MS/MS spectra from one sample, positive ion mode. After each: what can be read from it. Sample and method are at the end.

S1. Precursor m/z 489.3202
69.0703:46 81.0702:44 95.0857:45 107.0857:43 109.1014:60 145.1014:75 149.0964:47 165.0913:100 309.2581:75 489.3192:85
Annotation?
Best ion formula, uncertain: C29H45O6+. This scan alone may not settle the call. Confidence 0.74. RT = 4.5 min.
Peak assignments: 69.0703 C5H9+ | 81.0702 C6H9+ | 95.0857 C7H11+ | 107.0857 C8H11+ | 109.1014 C8H13+ | 145.1014 C11H13+ | 149.0964 C10H13O+ | 165.0913 C10H13O2+ | 309.2581 C23H33+ | 489.3192 C29H45O6+ precursor

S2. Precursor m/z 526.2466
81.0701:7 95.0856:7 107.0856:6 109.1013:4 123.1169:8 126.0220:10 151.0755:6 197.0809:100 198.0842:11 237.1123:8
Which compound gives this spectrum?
Tentative formulas, best first: C26H40NO8S+, score 0.52. Assuming C26H40NO8S+: assigned ions: 237.1123 C13H17O4+, 197.0809 C10H13O4+, 151.0755 C9H11O2+, 126.0220 C2H8NO3S+, 123.1169 C9H15+, 109.1013 C8H13+, 107.0856 C8H11+, 95.0856 C7H11+, 81.0701 C6H9+. RT = 4.3 min

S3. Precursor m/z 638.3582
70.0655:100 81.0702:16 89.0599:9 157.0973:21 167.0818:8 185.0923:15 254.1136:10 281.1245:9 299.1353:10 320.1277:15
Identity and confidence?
Fragments with one fitting formula: 167.0818 C8H11N2O2+, 157.0973 C7H13N2O2+, 89.0599 C4H9O2+, 81.0702 C6H9+, 70.0655 C4H8N+. Commonly read as 70.0655 (proline immonium), though other structures fit. RT = 4.5 min

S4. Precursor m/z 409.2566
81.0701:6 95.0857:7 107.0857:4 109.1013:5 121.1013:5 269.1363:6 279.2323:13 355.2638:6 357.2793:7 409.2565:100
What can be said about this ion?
Likely formula C21H38O6 ([M+Na]+, ion C21H38NaO6+). Another ion of the same compound would help confirm this. Confidence 0.86. RT = 4.4 min.
Peak assignments: 81.0701 C6H9+ | 95.0857 C7H11+ | 107.0857 C8H11+ | 109.1013 C8H13+ | 269.1363 C12H22NaO5+ | 279.2323 C18H31O2+ | 409.2565 C21H38NaO6+ precursor

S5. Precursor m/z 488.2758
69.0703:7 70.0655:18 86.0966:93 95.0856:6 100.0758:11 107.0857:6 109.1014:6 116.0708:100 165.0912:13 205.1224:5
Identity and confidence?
Best ion formula, uncertain: C26H38N3O6+. Likely class: Carboxylic acids and derivatives. Confidence 0.88. RT = 4.4 min.
Peak assignments: 69.0703 C5H9+ | 70.0655 C4H8N+ | 86.0966 C5H12N+ | 95.0856 C7H11+ | 100.0758 C5H10NO+ | 107.0857 C8H11+ | 109.1014 C8H13+ | 116.0708 C5H10NO2+ | 165.0912 C10H13O2+ | 205.1224 C13H17O2+

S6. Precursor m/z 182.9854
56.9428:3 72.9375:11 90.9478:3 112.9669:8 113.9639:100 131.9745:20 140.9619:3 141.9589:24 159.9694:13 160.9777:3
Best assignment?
Likely inorganic or metal-containing ion. Confidence 0.80. RT = 4.5 min

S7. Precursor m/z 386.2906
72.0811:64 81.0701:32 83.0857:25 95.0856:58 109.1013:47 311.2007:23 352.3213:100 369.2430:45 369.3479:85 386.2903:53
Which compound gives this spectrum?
Composition C21H40NO5+; not identified further. This scan alone may not settle the call. Confidence 0.97. RT = 4.2 min.
Peak assignments: 72.0811 C4H10N+ | 81.0701 C6H9+ | 83.0857 C6H11+ | 95.0856 C7H11+ | 109.1013 C8H13+ | 386.2903 C21H40NO5+ precursor

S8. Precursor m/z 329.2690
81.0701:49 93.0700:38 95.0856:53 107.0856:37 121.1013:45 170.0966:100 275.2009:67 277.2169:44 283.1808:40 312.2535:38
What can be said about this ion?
Likely formula C19H36O4 ([M+H]+, ion C19H37O4+). Confidence 0.83. RT = 4.2 min.
Peak assignments: 81.0701 C6H9+ | 93.0700 C7H9+ | 95.0856 C7H11+ | 107.0856 C8H11+ | 277.2169 C18H29O2+ (CH8O2 lost)

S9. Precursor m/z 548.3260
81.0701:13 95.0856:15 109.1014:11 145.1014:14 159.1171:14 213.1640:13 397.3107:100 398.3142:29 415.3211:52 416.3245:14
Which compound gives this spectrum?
Likely formula C27H46O8S ([M+NH4]+, ion C27H50NO8S+). RT = 4.2 min

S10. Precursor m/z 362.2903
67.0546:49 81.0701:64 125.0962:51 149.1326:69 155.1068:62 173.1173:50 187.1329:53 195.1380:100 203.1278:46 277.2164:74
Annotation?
Likely formula C19H36O5 ([M+NH4]+, ion C19H40NO5+). Likely class: Fatty Acyls. Confidence 0.98. RT = 4.3 min.
Peak assignments: 67.0546 C5H7+ | 81.0701 C6H9+ | 125.0962 C8H13O+ | 149.1326 C11H17+ | 155.1068 C9H15O2+ | 173.1173 C9H17O3+ | 187.1329 C10H19O3+ | 195.1380 C12H19O2+ | 203.1278 C10H19O4+ | 277.2164 C18H29O2+ (CH11NO3 lost)

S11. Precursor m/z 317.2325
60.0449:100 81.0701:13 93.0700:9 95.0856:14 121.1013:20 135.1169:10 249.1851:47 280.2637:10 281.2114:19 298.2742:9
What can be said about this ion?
Likely formula C17H32O5 ([M+H]+, ion C17H33O5+). Confidence 0.77. RT = 4.3 min.
Peak assignments: 81.0701 C6H9+ | 93.0700 C7H9+ | 95.0856 C7H11+ | 249.1851 C16H25O2+ (CH8O3 lost) | 281.2114 C17H29O3+ (2 H2O lost)

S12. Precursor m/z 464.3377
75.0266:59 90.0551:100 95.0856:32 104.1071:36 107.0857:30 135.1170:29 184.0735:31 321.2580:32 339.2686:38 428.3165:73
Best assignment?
Precursor loses 2 H2O to 428.3165. Fragments with one fitting formula: 107.0857 C8H11+, 104.1071 C5H14NO+, 95.0856 C7H11+, 90.0551 C3H8NO2+. Commonly read as 104.1071 (choline), though other structures fit. RT = 4.4 min

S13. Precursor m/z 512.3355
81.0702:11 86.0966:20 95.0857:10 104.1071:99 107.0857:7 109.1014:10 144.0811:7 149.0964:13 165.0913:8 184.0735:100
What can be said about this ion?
Tentatively the lipid LPC 16:0;O (C24H50NO8P, [M+H]+). Confidence 0.93. RT = 4.2 min.
Peak assignments: 81.0702 C6H9+ | 86.0966 C5H12N+ | 95.0857 C7H11+ | 104.1071 C5H14NO+ | 107.0857 C8H11+ | 109.1014 C8H13+ | 144.0811 C10H10N+ | 149.0964 C10H13O+ | 165.0913 C10H13O2+ | 184.0735 C5H15NO4P+

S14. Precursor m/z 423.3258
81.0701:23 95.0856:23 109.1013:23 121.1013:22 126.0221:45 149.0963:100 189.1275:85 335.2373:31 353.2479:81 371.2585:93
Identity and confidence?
Best ion formula, uncertain: C29H43O2+. This scan alone may not settle the call. Confidence 0.83. RT = 4.2 min.
Peak assignments: 81.0701 C6H9+ | 95.0856 C7H11+ | 109.1013 C8H13+ | 149.0963 C10H13O+ | 189.1275 C13H17O+ | 335.2373 C24H31O+ (C5H12O lost) | 353.2479 C24H33O2+ (C5H10 lost)

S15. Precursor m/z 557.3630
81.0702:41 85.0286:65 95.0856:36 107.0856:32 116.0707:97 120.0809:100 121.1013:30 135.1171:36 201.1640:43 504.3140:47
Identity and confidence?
Best ion formula, uncertain: C29H53N2O6S+. Confidence 0.59. RT = 4.3 min.
Peak assignments: 81.0702 C6H9+ | 85.0286 C4H5O2+ | 95.0856 C7H11+ | 107.0856 C8H11+ | 116.0707 C5H10NO2+ | 120.0809 C8H10N+ | 201.1640 C15H21+ | 504.3140 C29H46NO4S+ (2 H2O + NH3 lost)

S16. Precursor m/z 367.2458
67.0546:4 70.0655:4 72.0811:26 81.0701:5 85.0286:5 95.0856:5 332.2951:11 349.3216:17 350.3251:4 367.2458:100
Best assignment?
Fragments with one fitting formula: 95.0856 C7H11+, 85.0286 C4H5O2+, 81.0701 C6H9+, 72.0811 C4H10N+, 70.0655 C4H8N+, 67.0546 C5H7+. Commonly read as 70.0655 (proline immonium), though other structures fit. RT = 4.3 min

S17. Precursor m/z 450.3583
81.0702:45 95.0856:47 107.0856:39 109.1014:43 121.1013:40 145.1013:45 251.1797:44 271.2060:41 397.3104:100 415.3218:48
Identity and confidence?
Likely formula C27H44O4 ([M+NH4]+, ion C27H48NO4+). Likely class: Steroids and steroid derivatives. Confidence 0.84. RT = 4.2 min.
Possible structures for C27H44O4 [M+NH4]+ (probability): 3beta,7alpha-Dihydroxy-5-cholestenoate, CC(CCCC(C)C1CCC2C3C(O)C=C4CC(O)CCC4(C)C3CCC12C)C(=O)O: 17% | CC(CCCC(C)C1CCC2C3=CCC4CC(O)CCC4(C)C3CC(O)C21C)C(=O)O (in silico): 3% | something else: 80%
Peak assignments: 81.0702 C6H9+ | 95.0856 C7H11+ | 107.0856 C8H11+ | 109.1014 C8H13+ | 145.1013 C11H13+ | 397.3104 C27H41O2+ (2 H2O + NH3 lost) | 415.3218 C27H43O3+ (H2O + NH3 lost)

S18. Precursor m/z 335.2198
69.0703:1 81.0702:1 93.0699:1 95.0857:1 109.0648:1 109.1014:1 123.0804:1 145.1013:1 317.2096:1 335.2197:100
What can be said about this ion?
Best ion formula, uncertain: C18H32NaO4+. Confidence 0.70. RT = 4.5 min.
Peak assignments: 69.0703 C5H9+ | 81.0702 C6H9+ | 93.0699 C7H9+ | 95.0857 C7H11+ | 109.0648 C7H9O+ | 109.1014 C8H13+ | 123.0804 C8H11O+ | 145.1013 C11H13+ | 317.2096 C18H30NaO3+ (H2O lost) | 335.2197 C18H32NaO4+ precursor

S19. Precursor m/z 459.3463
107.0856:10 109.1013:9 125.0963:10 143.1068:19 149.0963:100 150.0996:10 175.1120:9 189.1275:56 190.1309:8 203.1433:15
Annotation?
Best ion formula, uncertain: C29H47O4+. Confidence 0.74. RT = 4.2 min.
Peak assignments: 107.0856 C8H11+ | 109.1013 C8H13+ | 125.0963 C8H13O+ | 143.1068 C8H15O2+ | 149.0963 C10H13O+ | 175.1120 C12H15O+ | 189.1275 C13H17O+ | 203.1433 C14H19O+

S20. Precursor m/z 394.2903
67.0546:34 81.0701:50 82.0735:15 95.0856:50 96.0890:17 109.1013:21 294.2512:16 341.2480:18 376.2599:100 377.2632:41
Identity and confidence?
Fragments with one fitting formula: 109.1013 C8H13+, 95.0856 C7H11+, 81.0701 C6H9+, 67.0546 C5H7+. RT = 4.5 min

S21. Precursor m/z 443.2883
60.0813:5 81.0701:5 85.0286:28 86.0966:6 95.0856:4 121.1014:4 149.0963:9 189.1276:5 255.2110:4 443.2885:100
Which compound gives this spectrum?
Fragments with one fitting formula: 149.0963 C10H13O+, 95.0856 C7H11+, 86.0966 C5H12N+, 85.0286 C4H5O2+, 81.0701 C6H9+, 60.0813 C3H10N+. Commonly read as 86.0966 (leucine or isoleucine immonium), 85.0286 (the acylcarnitine marker), though other structures fit. Tentative formulas, best first: C19H44N2O7P+, score 0.32. RT = 4.4 min

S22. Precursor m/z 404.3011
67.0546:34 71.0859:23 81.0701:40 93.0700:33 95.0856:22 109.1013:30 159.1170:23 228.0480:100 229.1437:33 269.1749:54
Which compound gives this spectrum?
Likely formula C21H38O6 ([M+NH4]+, ion C21H42NO6+). Confidence 0.96. RT = 4.3 min.
Peak assignments: 67.0546 C5H7+ | 71.0859 C5H11+ | 81.0701 C6H9+ | 93.0700 C7H9+ | 95.0856 C7H11+ | 109.1013 C8H13+ | 159.1170 C12H15+ | 229.1437 C12H21O4+

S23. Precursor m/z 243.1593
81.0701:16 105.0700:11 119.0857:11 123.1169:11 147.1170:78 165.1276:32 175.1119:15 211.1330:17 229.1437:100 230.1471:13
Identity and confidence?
Tentatively the lipid FA 12:2;O2 methyl ester (C13H22O4, [M+H]+). Confidence 0.54. RT = 4.3 min.
Peak assignments: 81.0701 C6H9+ | 105.0700 C8H9+ | 119.0857 C9H11+ | 123.1169 C9H15+ | 147.1170 C11H15+ (C2H8O4 lost) | 165.1276 C11H17O+ (C2H6O3 lost) | 175.1119 C12H15O+ (CH8O3 lost) | 211.1330 C12H19O3+ (CH4O lost) | 229.1437 C12H21O4+ (CH2 lost)

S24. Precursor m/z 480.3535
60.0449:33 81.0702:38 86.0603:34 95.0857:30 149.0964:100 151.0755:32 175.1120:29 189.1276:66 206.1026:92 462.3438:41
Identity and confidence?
Composition C24H50NO8+; not identified further. This scan alone may not settle the call. Confidence 0.91. RT = 4.4 min.
Peak assignments: 60.0449 C2H6NO+ | 81.0702 C6H9+ | 86.0603 C4H8NO+ | 95.0857 C7H11+ | 149.0964 C10H13O+ | 151.0755 C9H11O2+ | 175.1120 C12H15O+ | 189.1276 C13H17O+ | 206.1026 C8H16NO5+ | 462.3438 C24H48NO7+ (H2O lost)

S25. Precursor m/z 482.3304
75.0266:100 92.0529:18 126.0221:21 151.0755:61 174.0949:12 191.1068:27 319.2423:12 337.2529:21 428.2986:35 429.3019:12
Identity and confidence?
Tentatively CSCCNC(=O)CCC(C)C1CCC2C3C(O)CC4CC(O)CCC4(C)C3CC(O)C12C or a related isomer (C27H47NO4S, [M+H]+). Likely class: Steroids and steroid derivatives. Confidence 0.52. RT = 4.3 min.
Possible structures for C27H47NO4S [M+H]+ (probability): CSCCNC(=O)CCC(C)C1CCC2C3C(O)CC4CC(O)CCC4(C)C3CC(O)C12C: 40% | CSCCNC(=O)CCC(C)C1CCC2C3C(O)C(O)C4CC(O)CCC4(C)C3CCC12C: 13% | something else: 47%
Peak assignments: 75.0266 C3H7S+ | 92.0529 C3H10NS+ | 126.0221 C2H8NO3S+ | 151.0755 C9H11O2+ | 174.0949 C8H16NOS+ | 191.1068 C12H15O2+ | 319.2423 C24H31+ | 337.2529 C24H33O+ | 428.2986 C27H42NOS+ (3 H2O lost)

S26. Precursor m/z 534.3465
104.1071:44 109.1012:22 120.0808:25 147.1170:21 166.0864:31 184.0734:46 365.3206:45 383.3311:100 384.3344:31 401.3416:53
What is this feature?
Fragments with one fitting formula: 166.0864 C9H12NO2+, 147.1170 C11H15+, 120.0808 C8H10N+, 109.1012 C8H13+, 104.1071 C5H14NO+. Commonly read as 120.0808 (phenylalanine immonium), 104.1071 (choline), though other structures fit. RT = 4.3 min

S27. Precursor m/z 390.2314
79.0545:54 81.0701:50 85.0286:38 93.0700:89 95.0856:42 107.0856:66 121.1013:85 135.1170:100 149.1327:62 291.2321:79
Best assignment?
Best ion formula, uncertain: C19H36NO5S+. Another ion of the same compound would help confirm this. Confidence 0.57. RT = 4.4 min.
Peak assignments: 79.0545 C6H7+ | 81.0701 C6H9+ | 85.0286 C4H5O2+ | 93.0700 C7H9+ | 95.0856 C7H11+ | 107.0856 C8H11+ | 149.1327 C11H17+ | 291.2321 C19H31O2+ (H5NO3S lost)

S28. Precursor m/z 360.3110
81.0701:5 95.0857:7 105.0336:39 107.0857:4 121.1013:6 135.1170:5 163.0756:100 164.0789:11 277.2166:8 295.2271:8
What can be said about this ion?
Fragments with one fitting formula: 95.0857 C7H11+, 81.0701 C6H9+. Tentative formulas, best first: C20H42NO4+, score 0.49. RT = 4.5 min

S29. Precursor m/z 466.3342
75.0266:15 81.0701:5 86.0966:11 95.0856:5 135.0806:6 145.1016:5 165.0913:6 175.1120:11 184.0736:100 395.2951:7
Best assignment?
Fragments with one fitting formula: 165.0913 C10H13O2+, 135.0806 C9H11O+, 95.0856 C7H11+, 86.0966 C5H12N+. RT = 4.5 min

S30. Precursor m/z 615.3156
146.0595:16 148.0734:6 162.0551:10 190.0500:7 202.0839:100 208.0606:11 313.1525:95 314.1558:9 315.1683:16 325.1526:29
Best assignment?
[M+Na]+ of C33H44N4O6, probably Urobilinogen, CCC1=C(C)C(Cc2[nH]c(Cc3[nH]c(CC4NC(=O)C(C)=C4CC)c(C)c3CCC(=O)O)c(CCC(=O)O)c2C)NC1=O. Likely class: Tetrapyrroles and derivatives. Confidence 0.72. RT = 4.3 min.
Possible structures for C33H44N4O6 [M+Na]+ (probability): Urobilinogen, CCC1=C(C)C(Cc2[nH]c(Cc3[nH]c(CC4NC(=O)C(C)=C4CC)c(C)c3CCC(=O)O)c(CCC(=O)O)c2C)NC1=O: 72% | CCC1=C(C)C(Cc2[nH]c(Cc3[nH]c(CC4NC(=O)C(CC)=C4C)c(C)c3CCC(=O)O)c(CCC(=O)O)c2C)NC1=O: 8% | something else: 20%
Peak assignments: 146.0595 C9H8NO+ | 148.0734 C7H11NNaO+ | 162.0551 C9H8NO2+ | 190.0500 C10H8NO3+ | 202.0839 C10H13NNaO2+ | 208.0606 C10H10NO4+ | 313.1525 C16H22N2NaO3+ | 315.1683 C16H24N2NaO3+ | 325.1526 C17H22N2NaO3+

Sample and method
Sample origin: Mus musculus
Instrument: Q Exactive
Run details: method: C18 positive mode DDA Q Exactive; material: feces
Study: Maternal Infant Mouse Antibiotics
Keywords: antibiotics, milk
Repository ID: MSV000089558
